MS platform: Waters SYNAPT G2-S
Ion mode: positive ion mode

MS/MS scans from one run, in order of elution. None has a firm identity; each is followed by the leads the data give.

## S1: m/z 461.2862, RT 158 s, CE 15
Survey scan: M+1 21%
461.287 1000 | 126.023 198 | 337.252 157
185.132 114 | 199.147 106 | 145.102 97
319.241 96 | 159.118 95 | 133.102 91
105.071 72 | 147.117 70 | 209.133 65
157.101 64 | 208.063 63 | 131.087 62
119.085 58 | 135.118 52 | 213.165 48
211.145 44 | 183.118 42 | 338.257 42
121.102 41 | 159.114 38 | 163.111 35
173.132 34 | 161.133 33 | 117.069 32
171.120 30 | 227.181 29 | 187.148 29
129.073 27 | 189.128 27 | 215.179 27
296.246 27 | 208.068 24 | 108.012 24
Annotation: By mass alone: 161.133 C12H17+, 157.101 C12H13+, 147.117 C11H15+, 145.102 C11H13+, 135.118 C10H15+, 133.102 C10H13+, 131.087 C10H11+, 121.102 C9H13+, 105.071 C8H9+.

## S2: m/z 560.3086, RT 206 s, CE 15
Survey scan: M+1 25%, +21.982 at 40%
104.107 1000 C5H14NO+ | 501.235 590 | 503.254 526 C23H45KO7P+
560.305 236 | 503.243 193 | 504.258 114
500.219 89 | 502.237 76 | 105.110 62
505.229 44 | 500.229 40
Annotation: Likely the lipid LPC 18:1 (C26H52NO7P, [M+K]+). Another ion of the same compound would help confirm this.

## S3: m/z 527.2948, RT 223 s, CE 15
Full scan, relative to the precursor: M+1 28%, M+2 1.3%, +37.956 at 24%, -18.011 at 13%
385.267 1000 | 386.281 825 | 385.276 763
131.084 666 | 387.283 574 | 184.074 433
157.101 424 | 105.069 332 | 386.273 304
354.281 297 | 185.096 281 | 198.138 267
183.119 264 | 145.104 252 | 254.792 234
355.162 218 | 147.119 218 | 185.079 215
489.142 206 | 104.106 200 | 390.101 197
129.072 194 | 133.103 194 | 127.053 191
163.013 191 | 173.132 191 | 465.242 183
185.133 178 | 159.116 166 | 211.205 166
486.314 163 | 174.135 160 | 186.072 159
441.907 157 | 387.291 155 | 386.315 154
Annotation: By mass alone: 174.135 C6H16N5O+, 157.101 C12H13+, 105.069 C8H9+.

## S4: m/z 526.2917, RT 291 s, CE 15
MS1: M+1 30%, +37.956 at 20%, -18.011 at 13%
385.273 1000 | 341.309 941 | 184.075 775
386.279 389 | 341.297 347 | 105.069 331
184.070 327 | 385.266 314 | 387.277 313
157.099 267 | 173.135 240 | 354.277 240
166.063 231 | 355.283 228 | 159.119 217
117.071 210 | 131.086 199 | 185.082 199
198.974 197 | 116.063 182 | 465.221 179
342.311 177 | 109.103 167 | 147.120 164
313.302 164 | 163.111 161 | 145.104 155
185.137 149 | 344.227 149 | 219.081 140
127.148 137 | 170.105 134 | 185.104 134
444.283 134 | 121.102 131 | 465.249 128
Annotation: Best ion formula, uncertain: C27H45NO7P+.

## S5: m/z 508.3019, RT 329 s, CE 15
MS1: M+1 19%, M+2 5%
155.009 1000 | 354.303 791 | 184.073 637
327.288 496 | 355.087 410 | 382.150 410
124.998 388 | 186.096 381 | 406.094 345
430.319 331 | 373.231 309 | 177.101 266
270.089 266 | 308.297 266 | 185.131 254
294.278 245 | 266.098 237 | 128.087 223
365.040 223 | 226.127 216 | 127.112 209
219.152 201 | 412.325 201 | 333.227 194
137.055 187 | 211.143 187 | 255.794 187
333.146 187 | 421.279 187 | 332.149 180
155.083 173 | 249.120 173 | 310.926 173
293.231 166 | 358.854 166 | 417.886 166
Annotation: Best ion formula, uncertain: C24H47NO8P+.

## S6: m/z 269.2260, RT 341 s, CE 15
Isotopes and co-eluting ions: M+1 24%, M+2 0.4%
269.227 1000 precursor | 143.086 889 C11H11+ | 128.062 867 C10H8+•
141.071 546 C11H9+ | 145.101 484 C11H13+ | 129.069 462 C10H9+
185.133 444 C14H17+ | 157.101 430 C12H13+ | 155.086 365 C12H11+
117.070 349 C9H9+ | 171.115 345 | 169.102 342 C13H13+
171.122 306 | 199.147 289 | 157.098 258
183.115 243 | 161.135 225 | 131.088 217
146.104 201 | 215.175 201 | 116.061 193
144.089 178 | 187.146 168 | 172.119 160
127.056 147 | 206.188 147 | 142.078 144 C11H10+•
131.083 137 | 198.106 136 | 168.140 134
213.165 133 C16H21+ | 129.073 131 | 155.082 121
173.138 120 | 119.087 117 | 186.143 115
Annotation: Best ion formula, uncertain: C20H29+. This spectrum alone may not be enough to confirm it.

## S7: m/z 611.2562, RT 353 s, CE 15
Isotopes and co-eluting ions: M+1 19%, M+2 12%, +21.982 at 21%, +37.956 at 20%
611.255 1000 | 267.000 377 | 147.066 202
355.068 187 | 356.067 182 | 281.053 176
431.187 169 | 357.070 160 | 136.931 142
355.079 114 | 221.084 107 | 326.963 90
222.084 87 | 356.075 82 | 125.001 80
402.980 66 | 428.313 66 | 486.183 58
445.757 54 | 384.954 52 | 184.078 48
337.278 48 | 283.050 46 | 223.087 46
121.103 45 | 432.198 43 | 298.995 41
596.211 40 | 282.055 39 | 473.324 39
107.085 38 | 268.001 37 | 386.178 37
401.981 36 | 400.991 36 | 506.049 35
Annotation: By mass alone: 107.085 C8H11+.

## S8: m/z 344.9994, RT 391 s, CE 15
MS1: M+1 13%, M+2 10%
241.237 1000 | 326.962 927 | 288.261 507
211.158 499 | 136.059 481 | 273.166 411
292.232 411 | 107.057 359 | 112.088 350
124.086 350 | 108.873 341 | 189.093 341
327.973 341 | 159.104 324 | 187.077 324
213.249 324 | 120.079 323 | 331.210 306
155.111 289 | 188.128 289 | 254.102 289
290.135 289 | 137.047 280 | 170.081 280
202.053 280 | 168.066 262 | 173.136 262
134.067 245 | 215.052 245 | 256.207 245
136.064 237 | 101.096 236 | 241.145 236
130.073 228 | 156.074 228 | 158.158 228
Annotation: By mass alone: 101.096 C6H13O+.

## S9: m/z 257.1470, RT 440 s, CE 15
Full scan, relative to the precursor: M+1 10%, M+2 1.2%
140.069 1000 C5H11NNaO2+ | 141.071 49
Annotation: Best ion formula, uncertain: C10H22N2NaO4+.

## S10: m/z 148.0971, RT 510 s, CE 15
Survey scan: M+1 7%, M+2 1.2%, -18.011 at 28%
148.097 1000 precursor | 102.091 744 C5H12NO+ | 103.094 42
102.126 41 | 102.134 41 | 109.053 36
110.036 31
Annotation: Best ion formula, uncertain: C6H14NO3+.
Ranked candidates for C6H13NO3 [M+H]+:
- 2-amino-6-hydroxyhexanoic acid, NC(CCCCO)C(=O)O, p=30%
- none of these, p=70%

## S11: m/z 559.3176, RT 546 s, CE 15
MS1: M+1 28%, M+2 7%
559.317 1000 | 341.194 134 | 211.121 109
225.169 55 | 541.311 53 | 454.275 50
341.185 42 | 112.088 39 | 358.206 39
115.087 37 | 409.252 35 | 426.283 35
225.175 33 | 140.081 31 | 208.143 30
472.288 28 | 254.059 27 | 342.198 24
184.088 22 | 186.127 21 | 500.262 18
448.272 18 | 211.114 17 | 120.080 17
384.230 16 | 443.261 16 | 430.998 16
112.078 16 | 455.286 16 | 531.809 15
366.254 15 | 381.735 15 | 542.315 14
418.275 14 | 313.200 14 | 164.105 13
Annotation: Mass differences fit H2O to 541.311. By mass alone: 120.080 C8H10N+, 115.087 C5H11N2O+.

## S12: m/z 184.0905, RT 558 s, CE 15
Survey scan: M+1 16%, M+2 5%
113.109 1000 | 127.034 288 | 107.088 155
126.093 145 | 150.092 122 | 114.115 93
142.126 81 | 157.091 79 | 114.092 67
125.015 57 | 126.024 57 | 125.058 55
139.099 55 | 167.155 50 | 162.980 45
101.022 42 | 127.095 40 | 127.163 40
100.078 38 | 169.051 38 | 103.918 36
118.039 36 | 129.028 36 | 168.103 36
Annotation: Unassigned.

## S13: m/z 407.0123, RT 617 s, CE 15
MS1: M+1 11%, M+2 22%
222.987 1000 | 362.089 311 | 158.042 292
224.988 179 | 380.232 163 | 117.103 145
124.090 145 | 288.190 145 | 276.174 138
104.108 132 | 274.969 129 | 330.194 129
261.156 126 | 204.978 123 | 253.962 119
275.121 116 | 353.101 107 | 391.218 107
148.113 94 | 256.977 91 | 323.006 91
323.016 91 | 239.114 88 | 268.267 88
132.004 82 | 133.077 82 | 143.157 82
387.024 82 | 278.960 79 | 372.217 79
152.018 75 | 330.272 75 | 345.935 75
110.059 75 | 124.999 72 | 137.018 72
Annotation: By mass alone: 148.113 C10H14N+, 117.103 C5H13N2O+, 104.108 C5H14NO+.

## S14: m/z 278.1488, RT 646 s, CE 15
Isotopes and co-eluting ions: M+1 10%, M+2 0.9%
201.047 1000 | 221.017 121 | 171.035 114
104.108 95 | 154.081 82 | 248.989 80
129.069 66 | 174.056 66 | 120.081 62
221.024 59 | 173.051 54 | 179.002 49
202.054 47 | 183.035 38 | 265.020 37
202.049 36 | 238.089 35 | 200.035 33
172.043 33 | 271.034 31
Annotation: By mass alone: 120.081 C8H10N+, 104.108 C5H14NO+.

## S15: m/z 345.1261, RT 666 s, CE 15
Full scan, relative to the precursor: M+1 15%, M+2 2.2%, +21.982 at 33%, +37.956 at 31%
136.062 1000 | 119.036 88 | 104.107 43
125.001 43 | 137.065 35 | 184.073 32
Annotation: By mass alone: 136.062 C5H6N5+, 119.036 C5H3N4+. Possible markers: 136.062 (protonated adenine).

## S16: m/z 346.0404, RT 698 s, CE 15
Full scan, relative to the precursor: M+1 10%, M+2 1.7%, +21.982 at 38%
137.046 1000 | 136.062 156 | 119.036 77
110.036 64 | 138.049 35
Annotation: By mass alone: 137.046 C5H5N4O+, 136.062 C5H6N5+, 119.036 C5H3N4+. Possible markers: 136.062 (protonated adenine).
